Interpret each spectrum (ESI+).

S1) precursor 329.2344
293.213   100 (C18H29O3+); 211.134   93 (C12H19O3+); 193.124   82; 95.086   41 (C7H11+); 139.113   40 (C9H15O+); 107.086   40 (C8H11+); 109.102   39 (C8H13+); 81.071   37 (C6H9+); 97.102   36 (C7H13+); 157.123   33 (C9H17O2+)
Result: Tentative composition C18H33O5+. (p = 0.80). RT 333 s.

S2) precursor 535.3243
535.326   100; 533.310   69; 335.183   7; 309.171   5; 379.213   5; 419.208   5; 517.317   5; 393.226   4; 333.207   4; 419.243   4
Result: Tentative formulas, best first: C25H47N2O10+ 0.43; C28H48NaO8+ 0.32. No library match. RT 333 s.

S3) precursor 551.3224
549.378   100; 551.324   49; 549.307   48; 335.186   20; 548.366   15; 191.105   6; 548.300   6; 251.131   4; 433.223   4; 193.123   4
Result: Tentative composition C28H48NaO9+. RT 336 s.

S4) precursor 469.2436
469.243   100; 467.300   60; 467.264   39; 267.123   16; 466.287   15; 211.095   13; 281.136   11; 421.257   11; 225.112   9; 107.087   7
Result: Tentative composition C22H38NaO9+. RT 338 s.

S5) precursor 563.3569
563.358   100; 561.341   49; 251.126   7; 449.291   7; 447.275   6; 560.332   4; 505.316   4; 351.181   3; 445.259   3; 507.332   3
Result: Tentative composition C30H52NaO8+. A better scan would help confirm this. RT 339 s.

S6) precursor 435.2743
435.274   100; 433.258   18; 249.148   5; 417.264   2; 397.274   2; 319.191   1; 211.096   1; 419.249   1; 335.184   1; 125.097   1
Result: Tentative composition C23H40NaO6+. A better scan would help confirm this. RT 341 s.

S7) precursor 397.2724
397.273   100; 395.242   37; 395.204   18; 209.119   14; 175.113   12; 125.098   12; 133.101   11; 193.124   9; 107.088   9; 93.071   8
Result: Low-mass fragments fit 107.088 C8H11+. No formula scored well. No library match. RT 343 s.

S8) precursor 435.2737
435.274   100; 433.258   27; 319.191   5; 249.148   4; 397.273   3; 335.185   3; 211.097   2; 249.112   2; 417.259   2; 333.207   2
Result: Tentative composition C23H40NaO6+. A better scan would help confirm this. RT 343 s.

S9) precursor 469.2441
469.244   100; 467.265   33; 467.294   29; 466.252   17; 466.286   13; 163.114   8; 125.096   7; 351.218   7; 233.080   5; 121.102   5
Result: Tentative composition C22H38NaO9+. A better scan would help confirm this. RT 343 s.

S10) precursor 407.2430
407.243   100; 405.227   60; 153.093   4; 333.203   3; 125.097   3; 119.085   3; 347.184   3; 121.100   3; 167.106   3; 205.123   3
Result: Ion C21H36NaO6+, likely [M+Na]+ of C21H36O6; structure open. RT 344 s.

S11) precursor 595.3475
593.335   100; 595.348   80 (C30H52NaO10+ (precursor)); 379.211   40; 592.322   18; 477.250   13 (C24H38NaO8+); 193.121   13; 377.198   12 (C19H30NaO6+); 479.266   12 (C24H40NaO8+); 335.185   11; 437.256   11
Result: Tentative composition C30H52NaO10+. (p = 0.52). RT 345 s.

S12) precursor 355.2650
355.267   100 (C24H35O2+ (precursor)); 353.159   81; 353.231   49; 147.118   40 (C11H15+); 107.087   38 (C8H11+); 133.102   36 (C10H13+); 119.086   33 (C9H11+); 159.119   30 (C12H15+); 121.102   30 (C9H13+); 145.102   26 (C11H13+)
Result: Ion C24H35O2+, likely [M+H-2H2O]+ of C24H38O4; structure open. Likely class: Steroids and steroid derivatives. (p = 0.82). RT 346 s.
Chance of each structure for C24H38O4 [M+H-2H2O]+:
3alpha,12beta-Dihydroxy-5beta-chol-9(11)-en-24-oic Acid, CC(CCC(=O)O)C1CCC2C3CCC4CC(O)CCC4(C)C3=CC(O)C12C 0.17
CC(CCC(=O)O)C1CCC2C3C(O)CC4CCC=CC4(C)C3CC(O)C12C 0.14
none of these 0.69

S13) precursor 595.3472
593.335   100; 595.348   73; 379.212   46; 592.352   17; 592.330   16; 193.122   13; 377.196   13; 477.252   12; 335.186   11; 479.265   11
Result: Tentative composition C30H52NaO10+. RT 346 s.

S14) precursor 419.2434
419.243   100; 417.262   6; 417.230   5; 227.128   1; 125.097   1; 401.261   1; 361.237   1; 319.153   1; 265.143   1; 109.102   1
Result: Tentative composition C24H35O6+. A better scan would help confirm this. RT 349 s.

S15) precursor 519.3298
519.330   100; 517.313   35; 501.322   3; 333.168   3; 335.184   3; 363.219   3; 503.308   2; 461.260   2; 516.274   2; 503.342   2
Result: Tentative formulas, best first: C25H47N2O9+ 0.25. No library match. RT 350 s.

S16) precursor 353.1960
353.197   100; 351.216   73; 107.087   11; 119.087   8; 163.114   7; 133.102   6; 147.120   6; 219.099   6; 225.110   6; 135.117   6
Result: Tentative composition C17H30NaO6+. Another ion of the same compound would help confirm this. RT 350 s.

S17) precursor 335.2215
335.222   100 (C20H31O4+ (precursor)); 333.206   13; 317.211   9 (C20H29O3+); 333.170   5; 195.103   4 (C11H15O3+); 147.118   3 (C11H15+); 81.071   3 (C6H9+); 107.086   3 (C8H11+); 135.081   3 (C9H11O+); 245.071   3
Result: Ion C20H31O4+, likely [M+H]+ of C20H30O4; structure open. (p = 0.77). RT 351 s.

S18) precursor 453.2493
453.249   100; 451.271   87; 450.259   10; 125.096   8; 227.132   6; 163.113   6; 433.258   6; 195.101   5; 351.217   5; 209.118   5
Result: Tentative composition C24H37O8+. Another ion of the same compound would help confirm this. RT 353 s.

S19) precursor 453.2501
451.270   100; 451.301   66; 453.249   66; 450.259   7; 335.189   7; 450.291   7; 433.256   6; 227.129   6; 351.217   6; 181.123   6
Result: Tentative composition C24H37O8+. Another ion of the same compound would help confirm this. Much of the strong signal is not assigned to this ion. RT 354 s.

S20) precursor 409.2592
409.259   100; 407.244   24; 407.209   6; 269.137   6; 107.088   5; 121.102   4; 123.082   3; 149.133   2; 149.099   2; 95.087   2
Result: Tentative composition C21H38NaO6+. A better scan would help confirm this. RT 355 s.

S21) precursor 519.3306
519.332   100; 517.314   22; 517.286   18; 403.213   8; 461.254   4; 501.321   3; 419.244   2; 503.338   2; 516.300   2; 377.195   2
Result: Mass differences fit H2O to 501.321. No formula scored well. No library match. RT 356 s.

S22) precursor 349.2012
349.200   100 (C20H29O5+ (precursor)); 347.187   52; 95.086   21 (C7H11+); 107.087   20 (C8H11+); 165.091   18 (C10H13O2+); 133.102   15 (C10H13+); 149.131   12; 81.071   12 (C6H9+); 291.195   12 (C18H27O3+); 227.061   12
Result: Tentative composition C20H29O5+. (p = 0.53). RT 356 s.

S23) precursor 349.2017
349.202   100 (C20H29O5+ (precursor)); 347.188   27; 347.222   18; 221.117   14 (C13H17O3+); 109.067   13 (C7H9O+); 161.135   12 (C12H17+); 93.071   11 (C7H9+); 223.095   10 (C12H15O4+); 135.080   10 (C9H11O+); 227.063   9
Result: Tentative composition C20H29O5+. (p = 0.84). RT 357 s.

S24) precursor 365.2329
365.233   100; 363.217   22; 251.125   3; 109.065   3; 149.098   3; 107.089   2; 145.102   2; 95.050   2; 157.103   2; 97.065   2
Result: Tentative formulas, best first: C16H33N2O7+ 0.21. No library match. RT 358 s.

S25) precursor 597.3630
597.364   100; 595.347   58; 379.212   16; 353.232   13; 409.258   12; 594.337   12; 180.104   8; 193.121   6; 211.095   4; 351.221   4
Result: Tentative composition C33H49N4O6+. A better scan would help confirm this. RT 358 s.

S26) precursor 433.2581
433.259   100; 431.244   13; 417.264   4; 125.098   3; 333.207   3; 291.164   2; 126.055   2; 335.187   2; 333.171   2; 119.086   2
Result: Tentative formulas, best first: C20H37N2O8+ 0.29; C23H38NaO6+ 0.18. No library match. RT 359 s.

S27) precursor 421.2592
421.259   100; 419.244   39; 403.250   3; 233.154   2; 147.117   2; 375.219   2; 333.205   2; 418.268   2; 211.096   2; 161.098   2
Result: Ion C22H38NaO6+, likely [M+Na]+ of C22H38O6; structure open. RT 359 s.

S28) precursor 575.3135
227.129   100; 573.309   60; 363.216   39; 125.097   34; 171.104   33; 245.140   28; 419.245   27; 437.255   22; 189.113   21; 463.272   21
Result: No formula scored well. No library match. RT 363 s.

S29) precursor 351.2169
351.217   100 (C20H31O5+ (precursor)); 349.199   31; 93.071   21 (C7H9+); 107.086   17 (C8H11+); 161.134   15 (C12H17+); 119.086   15 (C9H11+); 95.086   13 (C7H11+); 105.070   12 (C8H9+); 121.101   11 (C9H13+); 133.101   10 (C10H13+)
Result: Ion C20H31O5+, likely [M+H]+ of C20H30O5; structure open. A better scan would help confirm this. (p = 0.78). RT 364 s.

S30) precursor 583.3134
583.313   100 (C28H48NaO11+ (precursor)); 581.336   16; 395.209   14; 409.223   9; 580.357   9; 423.202   6 (C20H32NaO8+); 396.210   4; 211.095   4 (C9H16NaO4+); 227.130   3 (C12H19O4+); 197.080   3
Result: Ion C28H48NaO11+, likely [M+Na]+ of C28H48O11; structure open. A better scan would help confirm this. (p = 0.83). RT 366 s.

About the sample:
Sample origin: Homo sapiens
Instrument: maXis
Study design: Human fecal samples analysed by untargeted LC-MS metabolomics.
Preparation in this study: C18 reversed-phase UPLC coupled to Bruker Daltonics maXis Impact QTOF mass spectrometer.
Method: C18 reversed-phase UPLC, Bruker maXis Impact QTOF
Material: feces
Dataset: ONR - Human- QTOF
MassIVE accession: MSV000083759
